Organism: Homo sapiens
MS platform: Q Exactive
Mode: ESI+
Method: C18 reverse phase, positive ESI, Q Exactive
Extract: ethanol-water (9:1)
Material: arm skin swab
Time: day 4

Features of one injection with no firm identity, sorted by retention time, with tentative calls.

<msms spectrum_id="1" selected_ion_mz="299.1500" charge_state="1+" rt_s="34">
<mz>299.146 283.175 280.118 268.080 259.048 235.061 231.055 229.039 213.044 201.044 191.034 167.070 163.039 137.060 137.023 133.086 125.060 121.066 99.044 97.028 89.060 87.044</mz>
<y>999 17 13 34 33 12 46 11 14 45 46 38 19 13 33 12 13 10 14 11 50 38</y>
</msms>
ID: Low-mass fragments fit 121.066 C8H9O+, 99.044 C5H7O2+, 89.060 C4H9O2+, 87.044 C4H7O2+. Possible markers: 89.060 (polyethylene glycol unit).

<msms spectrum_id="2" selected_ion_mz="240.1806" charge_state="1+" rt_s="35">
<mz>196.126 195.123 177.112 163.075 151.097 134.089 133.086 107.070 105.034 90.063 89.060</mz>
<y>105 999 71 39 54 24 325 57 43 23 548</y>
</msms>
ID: Likely 3,6,9,12-Tetraoxatetradecan-1-ol, CCOCCOCCOCCOCCO (C10H22O5, [M+NH4]+). Likely class: Organooxygen compounds.
Candidates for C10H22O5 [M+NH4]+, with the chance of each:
3,6,9,12-Tetraoxatetradecan-1-ol, CCOCCOCCOCCOCCO, p=0.73
not listed, p=0.27

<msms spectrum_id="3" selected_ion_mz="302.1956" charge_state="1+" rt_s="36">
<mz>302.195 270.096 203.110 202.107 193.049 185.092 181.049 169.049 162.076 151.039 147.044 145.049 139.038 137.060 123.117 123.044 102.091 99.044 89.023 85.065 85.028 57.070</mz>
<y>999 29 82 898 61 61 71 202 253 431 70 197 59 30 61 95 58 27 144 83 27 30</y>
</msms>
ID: Ion formula probably C15H28NO5+.
Candidates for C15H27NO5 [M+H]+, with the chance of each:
CC1(C)CC(O)CC(C)(C)N1CCOC(=O)CCC(=O)O, p=0.22
CC1(C)CC(O)CC(C)(C)N1CCOC(=O)CCOC=O, p=0.08
not listed, p=0.70

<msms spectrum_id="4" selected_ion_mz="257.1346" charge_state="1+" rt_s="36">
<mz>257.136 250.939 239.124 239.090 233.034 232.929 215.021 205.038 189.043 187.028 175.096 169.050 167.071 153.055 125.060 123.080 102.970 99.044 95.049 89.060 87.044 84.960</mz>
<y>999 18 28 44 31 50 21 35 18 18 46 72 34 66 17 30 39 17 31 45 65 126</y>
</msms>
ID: Precursor loses H2O to 239.124. Low-mass fragments fit 89.060 C4H9O2+, 87.044 C4H7O2+. Possible markers: 89.060 (polyethylene glycol unit).

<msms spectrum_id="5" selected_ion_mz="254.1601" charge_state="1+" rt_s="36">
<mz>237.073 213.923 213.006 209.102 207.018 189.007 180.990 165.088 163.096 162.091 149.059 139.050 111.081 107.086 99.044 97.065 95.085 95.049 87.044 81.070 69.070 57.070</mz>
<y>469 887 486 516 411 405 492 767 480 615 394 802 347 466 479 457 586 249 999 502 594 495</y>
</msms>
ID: Ion formula probably C10H24NO6+.

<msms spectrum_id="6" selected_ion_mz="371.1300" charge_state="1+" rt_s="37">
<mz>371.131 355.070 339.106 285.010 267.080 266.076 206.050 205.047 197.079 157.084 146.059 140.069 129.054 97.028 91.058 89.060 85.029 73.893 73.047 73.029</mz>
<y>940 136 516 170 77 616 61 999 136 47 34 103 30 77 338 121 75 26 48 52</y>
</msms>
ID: Precursor loses CH4O to 339.106. Low-mass fragments fit 89.060 C4H9O2+, 85.029 C4H5O2+, 73.029 C3H5O2+.

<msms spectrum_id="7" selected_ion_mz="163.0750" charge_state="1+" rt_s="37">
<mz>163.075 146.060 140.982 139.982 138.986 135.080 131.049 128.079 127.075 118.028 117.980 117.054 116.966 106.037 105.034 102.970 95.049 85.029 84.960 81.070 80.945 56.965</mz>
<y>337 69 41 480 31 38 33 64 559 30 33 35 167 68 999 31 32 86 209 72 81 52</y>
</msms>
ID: Likely formula C10H10O2 ([M+H]+, ion C10H11O2+).

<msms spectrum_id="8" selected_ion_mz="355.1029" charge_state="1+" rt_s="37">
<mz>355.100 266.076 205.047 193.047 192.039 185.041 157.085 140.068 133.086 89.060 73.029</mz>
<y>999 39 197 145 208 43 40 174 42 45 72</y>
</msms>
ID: Low-mass fragments fit 133.086 C6H13O3+, 89.060 C4H9O2+, 73.029 C3H5O2+. Possible markers: 133.086 (polyethylene glycol unit), 89.060 (polyethylene glycol unit).

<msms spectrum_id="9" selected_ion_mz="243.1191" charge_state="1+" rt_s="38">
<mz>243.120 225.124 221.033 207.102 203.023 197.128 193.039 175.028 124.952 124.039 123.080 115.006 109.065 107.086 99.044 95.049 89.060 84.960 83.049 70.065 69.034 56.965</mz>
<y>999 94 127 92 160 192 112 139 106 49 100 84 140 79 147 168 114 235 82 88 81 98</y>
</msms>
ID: Low-mass fragments fit 107.086 C8H11+, 89.060 C4H9O2+. Possible markers: 89.060 (polyethylene glycol unit).

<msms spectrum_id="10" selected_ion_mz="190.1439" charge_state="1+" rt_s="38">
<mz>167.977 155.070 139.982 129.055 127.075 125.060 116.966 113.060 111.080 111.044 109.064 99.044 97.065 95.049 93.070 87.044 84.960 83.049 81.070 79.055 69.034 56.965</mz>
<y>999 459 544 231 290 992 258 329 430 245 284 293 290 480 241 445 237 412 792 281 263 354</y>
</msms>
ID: Likely formula C9H16O3 ([M+NH4]+, ion C9H20NO3+).

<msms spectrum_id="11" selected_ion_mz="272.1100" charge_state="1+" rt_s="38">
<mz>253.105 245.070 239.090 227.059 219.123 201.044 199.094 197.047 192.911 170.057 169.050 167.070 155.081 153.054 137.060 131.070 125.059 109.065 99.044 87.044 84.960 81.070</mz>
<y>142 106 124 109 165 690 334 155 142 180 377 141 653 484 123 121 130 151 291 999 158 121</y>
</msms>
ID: Low-mass fragments fit 87.044 C4H7O2+, 81.070 C6H9+.

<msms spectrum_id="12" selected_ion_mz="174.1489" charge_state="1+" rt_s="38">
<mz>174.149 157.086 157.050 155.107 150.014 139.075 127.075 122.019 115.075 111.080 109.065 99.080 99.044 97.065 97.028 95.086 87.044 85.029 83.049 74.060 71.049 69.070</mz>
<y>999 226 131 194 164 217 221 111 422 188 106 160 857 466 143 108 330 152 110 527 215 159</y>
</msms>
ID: Composition C9H20NO2+; not identified further.

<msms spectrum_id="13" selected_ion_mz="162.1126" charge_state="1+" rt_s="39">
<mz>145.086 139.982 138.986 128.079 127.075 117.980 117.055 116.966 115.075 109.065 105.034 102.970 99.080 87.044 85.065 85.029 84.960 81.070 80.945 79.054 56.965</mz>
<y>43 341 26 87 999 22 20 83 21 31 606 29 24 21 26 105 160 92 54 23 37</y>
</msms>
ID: Likely formula C7H12O3 ([M+NH4]+, ion C7H16NO3+). Some main peaks are unassigned, so the spectrum may be mixed.

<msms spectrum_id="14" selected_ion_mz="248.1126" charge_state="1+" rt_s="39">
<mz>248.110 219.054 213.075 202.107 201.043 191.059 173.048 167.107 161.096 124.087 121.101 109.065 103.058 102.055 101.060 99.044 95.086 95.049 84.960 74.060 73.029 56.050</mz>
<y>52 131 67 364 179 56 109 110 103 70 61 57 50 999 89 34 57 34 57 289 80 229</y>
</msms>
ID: Ion formula probably C10H18NO6+. Likely class: Carboxylic acids and derivatives.

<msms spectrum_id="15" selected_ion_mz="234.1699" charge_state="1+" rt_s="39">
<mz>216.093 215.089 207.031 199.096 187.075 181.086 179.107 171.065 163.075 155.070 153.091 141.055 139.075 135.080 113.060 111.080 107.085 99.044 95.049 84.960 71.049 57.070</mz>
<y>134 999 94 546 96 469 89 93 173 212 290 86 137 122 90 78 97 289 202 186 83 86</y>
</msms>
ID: Likely formula C11H20O4 ([M+NH4]+, ion C11H24NO4+). Some main peaks are unassigned, so the spectrum may be mixed.

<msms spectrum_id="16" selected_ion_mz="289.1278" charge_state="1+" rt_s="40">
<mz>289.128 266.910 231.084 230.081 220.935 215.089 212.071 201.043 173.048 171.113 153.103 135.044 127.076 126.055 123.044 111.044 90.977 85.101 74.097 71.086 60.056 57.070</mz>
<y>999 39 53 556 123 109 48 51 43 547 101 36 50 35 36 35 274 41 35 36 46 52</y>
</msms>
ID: Ion formula probably C14H17N4O3+. This scan alone may not settle the call.

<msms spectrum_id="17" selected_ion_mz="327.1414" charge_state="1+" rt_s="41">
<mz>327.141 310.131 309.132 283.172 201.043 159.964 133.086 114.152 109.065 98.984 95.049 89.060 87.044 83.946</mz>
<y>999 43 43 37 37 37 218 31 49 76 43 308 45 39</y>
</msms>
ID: Ion formula probably C14H24NaO7+. This spectrum alone may not be enough to confirm it.

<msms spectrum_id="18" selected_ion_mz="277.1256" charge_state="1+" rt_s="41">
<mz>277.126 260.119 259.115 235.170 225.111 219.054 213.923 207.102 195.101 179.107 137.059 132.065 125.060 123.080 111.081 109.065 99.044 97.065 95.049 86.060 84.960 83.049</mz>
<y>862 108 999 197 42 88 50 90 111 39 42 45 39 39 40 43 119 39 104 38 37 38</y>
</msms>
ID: Likely formula C10H22O7 ([M+Na]+, ion C10H22NaO7+). This scan alone may not settle the call.

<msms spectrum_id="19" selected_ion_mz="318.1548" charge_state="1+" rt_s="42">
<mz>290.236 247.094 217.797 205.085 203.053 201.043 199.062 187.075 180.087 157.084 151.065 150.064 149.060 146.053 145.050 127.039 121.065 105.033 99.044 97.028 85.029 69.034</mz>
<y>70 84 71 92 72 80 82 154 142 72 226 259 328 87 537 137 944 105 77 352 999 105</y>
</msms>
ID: Tentatively Salidroside, OCC1OC(OCCc2ccc(O)cc2)C(O)C(O)C1O or a related isomer (C14H20O7, [M+NH4]+). Likely class: Organooxygen compounds.
Candidates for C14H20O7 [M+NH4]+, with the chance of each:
Salidroside, OCC1OC(OCCc2ccc(O)cc2)C(O)C(O)C1O, p=0.32
OCCc1ccc(OC2OC(CO)C(O)C(O)C2O)cc1, p=0.08
not listed, p=0.60

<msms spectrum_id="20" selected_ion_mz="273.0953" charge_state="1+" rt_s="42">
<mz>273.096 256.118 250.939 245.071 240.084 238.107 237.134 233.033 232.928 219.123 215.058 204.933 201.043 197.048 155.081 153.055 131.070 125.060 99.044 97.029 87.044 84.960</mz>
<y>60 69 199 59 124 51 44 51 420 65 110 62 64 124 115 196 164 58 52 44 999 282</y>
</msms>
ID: Ion formula probably C10H18NaO7+. Another ion of the same compound would help confirm this.

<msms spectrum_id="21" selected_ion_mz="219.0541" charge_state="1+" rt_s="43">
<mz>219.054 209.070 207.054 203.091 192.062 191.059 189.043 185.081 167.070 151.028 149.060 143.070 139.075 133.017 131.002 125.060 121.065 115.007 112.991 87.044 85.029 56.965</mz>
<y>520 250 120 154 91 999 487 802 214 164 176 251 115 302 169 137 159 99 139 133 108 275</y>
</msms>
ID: Reads as calcium adduct ion (CaC7H15O5+). This scan alone may not settle the call.

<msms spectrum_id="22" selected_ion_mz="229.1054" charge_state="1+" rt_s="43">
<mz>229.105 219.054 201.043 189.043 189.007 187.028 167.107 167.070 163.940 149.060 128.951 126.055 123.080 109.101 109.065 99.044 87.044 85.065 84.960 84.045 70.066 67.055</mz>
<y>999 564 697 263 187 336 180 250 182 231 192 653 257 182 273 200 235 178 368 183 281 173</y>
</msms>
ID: Low-mass fragments fit 109.101 C8H13+, 109.065 C7H9O+, 87.044 C4H7O2+, 85.065 C5H9O+, 84.045 C4H6NO+, 70.066 C4H8N+, 67.055 C5H7+. Possible markers: 84.045 (glutamate or glutamine fragment), 70.066 (proline immonium).
